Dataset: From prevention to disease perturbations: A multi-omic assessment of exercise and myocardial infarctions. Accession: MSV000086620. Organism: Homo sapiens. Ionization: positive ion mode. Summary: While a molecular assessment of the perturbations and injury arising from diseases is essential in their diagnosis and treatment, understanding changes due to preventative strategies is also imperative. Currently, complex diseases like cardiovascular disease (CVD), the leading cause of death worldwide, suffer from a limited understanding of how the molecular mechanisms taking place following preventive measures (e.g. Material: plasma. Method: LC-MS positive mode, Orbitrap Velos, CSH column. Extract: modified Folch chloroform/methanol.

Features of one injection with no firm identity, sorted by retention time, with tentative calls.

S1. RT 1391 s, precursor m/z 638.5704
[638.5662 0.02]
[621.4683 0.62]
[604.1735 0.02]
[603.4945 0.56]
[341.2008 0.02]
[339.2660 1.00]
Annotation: Ion formula probably C39H76NO5+. This scan alone may not settle the call. Some main peaks are unassigned, so the spectrum may be mixed.

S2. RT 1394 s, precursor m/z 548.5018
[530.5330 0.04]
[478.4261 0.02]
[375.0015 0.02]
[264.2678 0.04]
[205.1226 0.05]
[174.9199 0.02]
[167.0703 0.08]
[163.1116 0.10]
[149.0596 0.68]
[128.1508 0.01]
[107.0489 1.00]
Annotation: Fragment formulas: 163.1116 C11H15O+, 149.0596 C9H9O2+, 107.0489 C7H7O+. Likely Irganox 1076, CCCCCCCCCCCCCCCCCCOC(=O)CCc1cc(C(C)(C)C)c(O)c(C(C)(C)C)c1 or a close isomer (C35H62O3, [M+NH4]+).
Ranked candidates for C35H62O3 [M+NH4]+: Irganox 1076, CCCCCCCCCCCCCCCCCCOC(=O)CCc1cc(C(C)(C)C)c(O)c(C(C)(C)C)c1, p=81%; not listed, p=19%

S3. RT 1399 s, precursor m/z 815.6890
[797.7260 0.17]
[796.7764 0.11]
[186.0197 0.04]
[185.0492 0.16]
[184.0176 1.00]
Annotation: Ion formula probably C47H94N2O6P+. The selected precursor is its M+2 isotope peak.

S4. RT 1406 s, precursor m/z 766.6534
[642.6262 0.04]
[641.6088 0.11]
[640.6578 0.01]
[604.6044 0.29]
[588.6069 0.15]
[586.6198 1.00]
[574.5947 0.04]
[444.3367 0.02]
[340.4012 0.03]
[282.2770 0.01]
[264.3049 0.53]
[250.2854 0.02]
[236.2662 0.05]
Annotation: Losses from the precursor: C6H10O5 to 604.6044. Ion formula C46H88NO7+; adduct and structure open. This scan alone may not settle the call. Some main peaks are unassigned, so the spectrum may be mixed.

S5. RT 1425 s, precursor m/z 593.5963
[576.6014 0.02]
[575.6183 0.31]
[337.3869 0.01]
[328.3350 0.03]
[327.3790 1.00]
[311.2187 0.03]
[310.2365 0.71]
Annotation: Ion formula probably C38H77N2O2+. This scan alone may not settle the call. Some main peaks are unassigned, so the spectrum may be mixed.

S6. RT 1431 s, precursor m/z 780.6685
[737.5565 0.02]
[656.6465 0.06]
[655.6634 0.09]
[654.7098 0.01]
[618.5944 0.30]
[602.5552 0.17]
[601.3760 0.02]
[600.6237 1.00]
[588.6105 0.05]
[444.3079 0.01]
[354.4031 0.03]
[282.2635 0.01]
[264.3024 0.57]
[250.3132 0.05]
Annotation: Ion formula C47H90NO7+; adduct and structure open. This scan alone may not settle the call.

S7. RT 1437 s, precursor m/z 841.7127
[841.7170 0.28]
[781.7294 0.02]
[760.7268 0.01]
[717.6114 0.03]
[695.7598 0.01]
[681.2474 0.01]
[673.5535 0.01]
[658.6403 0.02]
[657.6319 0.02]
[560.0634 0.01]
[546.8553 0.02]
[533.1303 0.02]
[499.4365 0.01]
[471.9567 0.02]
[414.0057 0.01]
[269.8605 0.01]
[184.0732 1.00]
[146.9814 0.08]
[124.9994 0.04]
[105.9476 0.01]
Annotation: Probably SM 44:2;O2, C49H97N2O6P, as [M+H]+. This scan alone may not settle the call.

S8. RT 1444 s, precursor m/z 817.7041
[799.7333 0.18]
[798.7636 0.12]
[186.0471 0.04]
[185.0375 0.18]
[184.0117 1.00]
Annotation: Ion formula probably C47H96N2O6P+. The selected precursor is its M+2 isotope peak.

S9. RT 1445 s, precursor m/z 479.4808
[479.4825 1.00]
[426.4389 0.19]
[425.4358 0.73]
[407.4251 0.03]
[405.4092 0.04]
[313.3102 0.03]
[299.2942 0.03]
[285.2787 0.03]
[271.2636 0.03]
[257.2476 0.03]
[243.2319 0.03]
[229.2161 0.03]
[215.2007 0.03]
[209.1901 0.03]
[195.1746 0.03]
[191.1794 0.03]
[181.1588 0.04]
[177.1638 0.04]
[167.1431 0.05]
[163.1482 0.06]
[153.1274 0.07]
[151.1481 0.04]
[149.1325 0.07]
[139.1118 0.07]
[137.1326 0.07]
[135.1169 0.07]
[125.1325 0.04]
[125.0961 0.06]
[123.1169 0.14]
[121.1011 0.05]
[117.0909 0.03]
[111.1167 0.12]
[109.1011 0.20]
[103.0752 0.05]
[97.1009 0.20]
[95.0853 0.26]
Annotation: Fragments: 425.4358 C28H57O2+, 95.0853 C7H11+. Ion formula probably C32H63O2+.

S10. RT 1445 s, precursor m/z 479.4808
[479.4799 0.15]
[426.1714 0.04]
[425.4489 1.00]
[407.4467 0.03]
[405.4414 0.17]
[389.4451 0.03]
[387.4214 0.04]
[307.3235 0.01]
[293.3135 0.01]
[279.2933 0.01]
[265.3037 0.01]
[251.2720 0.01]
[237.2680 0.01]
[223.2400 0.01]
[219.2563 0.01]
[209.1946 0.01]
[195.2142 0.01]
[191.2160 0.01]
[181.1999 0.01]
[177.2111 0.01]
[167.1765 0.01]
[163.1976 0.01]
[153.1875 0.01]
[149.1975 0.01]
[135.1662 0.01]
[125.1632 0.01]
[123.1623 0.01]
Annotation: Ion formula probably C32H63O2+. Another ion of the same compound would help confirm this.

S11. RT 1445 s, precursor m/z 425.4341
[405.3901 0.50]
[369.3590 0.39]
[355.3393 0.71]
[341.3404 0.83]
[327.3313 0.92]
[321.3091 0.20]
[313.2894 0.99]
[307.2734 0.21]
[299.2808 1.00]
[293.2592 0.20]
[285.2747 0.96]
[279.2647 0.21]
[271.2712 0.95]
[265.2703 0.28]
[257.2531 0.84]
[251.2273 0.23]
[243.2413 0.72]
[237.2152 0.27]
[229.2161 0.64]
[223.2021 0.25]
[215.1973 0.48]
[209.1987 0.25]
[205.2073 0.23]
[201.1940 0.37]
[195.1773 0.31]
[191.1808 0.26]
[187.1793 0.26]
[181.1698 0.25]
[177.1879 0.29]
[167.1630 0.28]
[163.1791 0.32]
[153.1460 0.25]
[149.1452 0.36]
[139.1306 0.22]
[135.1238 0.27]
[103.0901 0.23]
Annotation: Assigned ions: 341.3404 C22H45O2+, 229.2161 C14H29O2+. Ion formula probably C28H57O2+. Some main peaks are unassigned, so the spectrum may be mixed.

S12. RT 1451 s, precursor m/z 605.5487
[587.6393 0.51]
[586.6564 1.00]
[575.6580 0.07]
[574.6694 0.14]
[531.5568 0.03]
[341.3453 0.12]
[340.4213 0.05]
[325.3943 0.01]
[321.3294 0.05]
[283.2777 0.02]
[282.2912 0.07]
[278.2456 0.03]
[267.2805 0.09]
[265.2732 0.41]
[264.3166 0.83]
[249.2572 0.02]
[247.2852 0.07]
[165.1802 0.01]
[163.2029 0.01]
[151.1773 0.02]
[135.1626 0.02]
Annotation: Ion formula probably C39H73O4+. This scan alone may not settle the call. Some main peaks are unassigned, so the spectrum may be mixed.

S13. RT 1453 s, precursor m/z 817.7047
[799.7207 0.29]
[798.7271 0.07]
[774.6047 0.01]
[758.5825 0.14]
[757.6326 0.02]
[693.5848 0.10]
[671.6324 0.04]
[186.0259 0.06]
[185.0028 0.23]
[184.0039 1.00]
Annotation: Ion formula probably C47H96N2O6P+. The selected precursor is its M+2 isotope peak.

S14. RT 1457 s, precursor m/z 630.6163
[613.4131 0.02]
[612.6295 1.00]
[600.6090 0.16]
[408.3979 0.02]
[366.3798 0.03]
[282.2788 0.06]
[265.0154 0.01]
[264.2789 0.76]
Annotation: Losses from the precursor: CH2O to 600.6090. Ion formula C42H80NO2+; adduct and structure open. This scan alone may not settle the call. Some main peaks are unassigned, so the spectrum may be mixed.

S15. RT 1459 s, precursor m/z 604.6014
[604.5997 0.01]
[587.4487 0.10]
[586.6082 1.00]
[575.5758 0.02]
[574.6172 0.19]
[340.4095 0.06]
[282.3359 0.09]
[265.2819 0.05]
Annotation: Ion formula C40H78NO2+; adduct and structure open. This scan alone may not settle the call. Some main peaks are unassigned, so the spectrum may be mixed.

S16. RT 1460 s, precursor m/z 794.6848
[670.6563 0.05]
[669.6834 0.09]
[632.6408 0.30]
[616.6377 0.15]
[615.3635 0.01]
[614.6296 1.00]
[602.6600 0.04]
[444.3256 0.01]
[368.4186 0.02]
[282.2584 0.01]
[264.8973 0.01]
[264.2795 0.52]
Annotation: Ion formula C48H92NO7+; adduct and structure open. This scan alone may not settle the call.
